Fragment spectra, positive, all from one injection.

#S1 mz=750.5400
{"data": [[121.1016,35,"C9H13+"],[146.9800,18],[149.1325,24,"C11H17+"],[176.1531,22],[184.0724,68],[269.1071,21],[279.2650,29],[296.1533,19,"C16H25O3P+•"],[361.2740,100,"C23H37O3+"],[362.2786,37],[363.2874,22,"C23H39O3+"],[386.2715,27,"C24H36NO3+"],[387.2889,52,"C25H39O3+"],[389.3040,25,"C25H41O3+"],[390.2702,62],[392.2724,19],[410.4657,18],[413.2703,33,"C26H37O4+"],[444.2426,19],[577.4665,20],[609.5235,25,"C41H69O3+"],[610.5239,25],[695.4573,22],[703.4626,33],[704.4825,24],[747.4934,33],[747.5894,33],[748.4948,22]]}
Annotation?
Best ion formula, uncertain: C43H77NO7P+. Class: Glycerophospholipids. Retention time: 9.9 min.

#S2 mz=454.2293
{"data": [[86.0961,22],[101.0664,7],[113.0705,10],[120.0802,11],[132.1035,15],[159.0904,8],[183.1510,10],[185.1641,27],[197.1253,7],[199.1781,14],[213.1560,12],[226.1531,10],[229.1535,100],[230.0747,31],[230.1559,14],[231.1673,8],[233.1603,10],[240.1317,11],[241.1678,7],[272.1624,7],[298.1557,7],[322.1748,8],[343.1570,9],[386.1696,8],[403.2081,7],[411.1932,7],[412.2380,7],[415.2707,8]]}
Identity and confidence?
By mass alone: 120.0802 C8H10N+, 113.0705 C5H9N2O+, 86.0961 C5H12N+. Retention time: 4.1 min.

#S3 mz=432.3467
{"data": [[82.0639,7],[84.0313,4],[86.0607,6,"C4H8NO+"],[101.8996,4],[109.0899,5],[120.0799,5,"C8H10N+"],[122.9506,7],[138.0556,18,"C7H8NO2+"],[139.9351,4],[145.0990,3],[166.0487,100,"C8H8NO3+"],[166.0796,5],[167.0516,11],[168.0714,4],[176.1057,3],[184.0711,4],[184.8866,5],[189.1602,4],[218.1262,4],[227.1071,6,"C15H15O2+"],[258.1111,4],[262.0834,4],[274.1329,4],[295.0289,5],[357.1409,4],[403.2467,4],[429.4185,4],[432.3442,3]]}
Which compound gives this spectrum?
Best ion formula, uncertain: C27H46NO3+. A better scan would help confirm this. Retention time: 9.4 min.

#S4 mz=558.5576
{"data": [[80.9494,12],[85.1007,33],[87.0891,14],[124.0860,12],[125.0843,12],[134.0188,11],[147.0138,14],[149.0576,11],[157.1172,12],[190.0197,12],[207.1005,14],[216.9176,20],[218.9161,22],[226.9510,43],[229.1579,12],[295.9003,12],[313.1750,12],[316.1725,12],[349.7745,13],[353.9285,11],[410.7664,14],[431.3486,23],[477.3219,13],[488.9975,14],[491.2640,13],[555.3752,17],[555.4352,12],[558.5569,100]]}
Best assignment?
By mass alone: 85.1007 C6H13+. Retention time: 10.9 min.

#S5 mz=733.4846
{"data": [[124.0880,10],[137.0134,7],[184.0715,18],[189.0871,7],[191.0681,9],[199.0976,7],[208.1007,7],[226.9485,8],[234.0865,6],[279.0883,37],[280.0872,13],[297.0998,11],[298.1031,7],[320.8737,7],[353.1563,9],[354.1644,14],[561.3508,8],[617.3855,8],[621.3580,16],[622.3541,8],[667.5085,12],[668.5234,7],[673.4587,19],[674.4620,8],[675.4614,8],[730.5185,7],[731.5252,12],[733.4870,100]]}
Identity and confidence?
No confident match or formula. Retention time: 10.8 min.

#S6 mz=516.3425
{"data": [[81.0710,5],[84.0859,4],[95.0823,4],[104.1060,19,"C5H14NO+"],[105.1112,4],[121.0687,6],[124.9980,6],[133.0860,4],[133.1020,4,"C10H13+"],[140.0832,4],[155.0099,8,"C3H8O5P+"],[155.1077,5,"C9H15O2+"],[173.0168,4],[184.0730,100],[185.0783,5],[194.1911,4,"C13H24N+"],[253.1387,5],[279.1354,5,"C12H24O5P+"],[298.3056,7],[324.1185,4],[327.1893,4],[341.3000,10],[344.3321,4,"C24H42N+"],[358.6563,5],[410.9193,5],[500.8095,4],[506.3611,30],[507.3584,7]]}
Identity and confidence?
Best ion formula, uncertain: C27H51NO6P+. Retention time: 7.5 min.

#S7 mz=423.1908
{"data": [[145.0942,11],[162.8854,11],[164.1030,11],[172.0387,70,"C10H6NO2+"],[173.0442,9],[179.0860,14,"C14H11+"],[184.8352,13],[190.0491,100,"C10H8NO3+"],[190.0848,14],[191.0844,12,"C15H11+"],[198.9488,10],[215.2059,16],[219.1050,10,"C16H13N+•"],[222.0130,9],[236.9204,12],[244.9118,15],[250.8113,14],[281.1349,11],[301.8665,13],[303.1112,9,"C19H15N2O2+"],[321.1228,9,"C19H17N2O3+"],[331.1004,18],[349.1181,11,"C20H17N2O4+ (loss of C4H10O)"],[349.1575,10],[363.0067,14],[367.1341,11],[382.1178,16],[407.3328,9]]}
What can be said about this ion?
Likely formula C24H26N2O5 ([M+H]+, ion C24H27N2O5+). Retention time: 5.5 min.

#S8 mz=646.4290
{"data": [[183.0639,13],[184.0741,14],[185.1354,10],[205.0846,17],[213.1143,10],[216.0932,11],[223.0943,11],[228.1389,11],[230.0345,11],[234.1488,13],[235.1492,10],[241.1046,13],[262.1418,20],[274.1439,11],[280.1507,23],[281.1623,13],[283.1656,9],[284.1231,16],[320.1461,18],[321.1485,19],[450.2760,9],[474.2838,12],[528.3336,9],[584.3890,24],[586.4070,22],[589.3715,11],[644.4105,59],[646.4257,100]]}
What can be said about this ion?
Precursor loses C2H4O2 to 586.4070. Tentative formulas, best first: C35H61NNaO8+ (100% of fragment height). Retention time: 9.5 min.

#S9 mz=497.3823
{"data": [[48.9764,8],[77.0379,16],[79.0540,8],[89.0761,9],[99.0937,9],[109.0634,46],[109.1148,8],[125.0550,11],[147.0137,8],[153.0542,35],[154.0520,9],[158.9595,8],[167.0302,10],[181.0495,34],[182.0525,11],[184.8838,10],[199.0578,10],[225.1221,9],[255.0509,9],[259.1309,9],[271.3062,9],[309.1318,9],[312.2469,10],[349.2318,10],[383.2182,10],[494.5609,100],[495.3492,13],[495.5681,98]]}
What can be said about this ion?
Best ion formula, uncertain: C29H53O6+. Some main peaks are unassigned, so the spectrum may be mixed. Retention time: 10.3 min.

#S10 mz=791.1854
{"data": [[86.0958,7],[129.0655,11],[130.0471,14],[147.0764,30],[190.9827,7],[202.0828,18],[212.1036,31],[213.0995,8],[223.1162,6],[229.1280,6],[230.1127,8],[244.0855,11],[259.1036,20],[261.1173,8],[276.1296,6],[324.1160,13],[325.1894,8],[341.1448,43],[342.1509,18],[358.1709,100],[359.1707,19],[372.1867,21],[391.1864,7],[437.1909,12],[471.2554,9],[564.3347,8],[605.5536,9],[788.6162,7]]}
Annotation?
By mass alone: 129.0655 C5H9N2O2+, 86.0958 C5H12N+. Retention time: 6.1 min.

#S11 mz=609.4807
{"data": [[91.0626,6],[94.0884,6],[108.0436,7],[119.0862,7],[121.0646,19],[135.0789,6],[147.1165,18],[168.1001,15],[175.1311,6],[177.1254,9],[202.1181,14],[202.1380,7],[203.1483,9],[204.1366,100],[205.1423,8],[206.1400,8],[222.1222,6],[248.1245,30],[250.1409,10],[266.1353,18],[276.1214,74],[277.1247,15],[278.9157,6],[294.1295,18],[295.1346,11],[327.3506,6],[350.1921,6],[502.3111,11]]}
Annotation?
By mass alone: 147.1165 C11H15+, 119.0862 C9H11+. Retention time: 10.4 min.

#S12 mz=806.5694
{"data": [[52.9565,7],[86.0939,7],[87.1003,6],[107.1058,6],[146.9970,6],[162.0544,6,"C9H8NO2+"],[168.0380,6],[169.1427,6],[184.0736,100],[321.1158,6],[412.2344,6],[424.2355,7],[520.5169,6],[536.2037,7],[605.5621,7],[606.5507,10],[611.4271,6],[617.4537,6,"C34H66O7P+"],[621.2830,6],[621.4865,8],[623.4890,7],[632.5569,6],[659.2821,14],[665.6067,7],[692.0624,7],[784.5730,8],[804.5632,7],[806.5627,12,"precursor"]]}
What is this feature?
Probably PC 38:6, C46H80NO8P, as [M+H]+. Retention time: 8.7 min.

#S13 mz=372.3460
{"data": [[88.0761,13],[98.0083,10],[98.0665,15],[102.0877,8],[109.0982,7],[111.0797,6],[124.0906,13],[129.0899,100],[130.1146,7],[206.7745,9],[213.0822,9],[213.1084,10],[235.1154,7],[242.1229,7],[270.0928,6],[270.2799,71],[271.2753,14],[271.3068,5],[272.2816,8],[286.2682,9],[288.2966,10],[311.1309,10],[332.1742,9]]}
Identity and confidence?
By mass alone: 88.0761 C4H10NO+. Tentative formulas, best first: C22H46NO3+ (30% of fragment height). Retention time: 6.8 min.

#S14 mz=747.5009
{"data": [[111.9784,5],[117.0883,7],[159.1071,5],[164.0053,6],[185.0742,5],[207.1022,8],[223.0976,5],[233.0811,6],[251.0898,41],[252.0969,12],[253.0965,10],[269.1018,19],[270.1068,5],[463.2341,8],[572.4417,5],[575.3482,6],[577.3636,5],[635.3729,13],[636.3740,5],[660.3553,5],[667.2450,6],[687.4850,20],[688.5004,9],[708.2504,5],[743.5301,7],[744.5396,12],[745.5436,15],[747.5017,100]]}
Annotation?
Best ion formula, uncertain: C43H71O10+. Retention time: 11.0 min.

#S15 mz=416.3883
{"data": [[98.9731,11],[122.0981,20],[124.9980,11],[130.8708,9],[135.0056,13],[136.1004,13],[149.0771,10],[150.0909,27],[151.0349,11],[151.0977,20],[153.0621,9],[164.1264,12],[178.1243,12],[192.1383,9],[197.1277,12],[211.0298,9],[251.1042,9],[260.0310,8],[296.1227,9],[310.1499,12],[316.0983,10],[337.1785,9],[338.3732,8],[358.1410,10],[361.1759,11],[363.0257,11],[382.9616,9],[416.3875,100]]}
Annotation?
Best ion formula, uncertain: C28H50NO+. Retention time: 9.0 min.

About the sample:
Sample origin: Homo sapiens
MS platform: maXis
Preparation in this study: Sputum thawed, extracted with ethyl acetate/methanol or ethanol, diluted in methanol with ampicillin standard; UPLC Kinetex C18 column, 0.1% formic acid water/acetonitrile gradient, Bruker maXis impact qTOF.
Sample metadata: material: sputum; method: C18 reversed-phase, positive ESI, maXis qTOF
Study: Cross Sectional CF Sputum Samples
